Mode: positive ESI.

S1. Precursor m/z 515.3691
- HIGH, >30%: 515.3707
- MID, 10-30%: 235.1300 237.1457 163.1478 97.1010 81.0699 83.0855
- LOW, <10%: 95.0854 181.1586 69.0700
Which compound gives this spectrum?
Fragments with one fitting formula: 163.1478 C12H19+, 97.1010 C7H13+, 95.0854 C7H11+, 83.0855 C6H11+, 81.0699 C6H9+, 69.0700 C5H9+. Candidate ion formulas, none certain: C27H51N2O7+, score 0.22. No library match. tR 5.7 min.

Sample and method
Sample origin: Homo sapiens
Mass spectrometer: Q Exactive
Preparation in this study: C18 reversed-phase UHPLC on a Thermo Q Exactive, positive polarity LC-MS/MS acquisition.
Method: C18 RP-UHPLC, positive mode, Q Exactive
Material: blood plasma
Data set: ONR HumanStudy
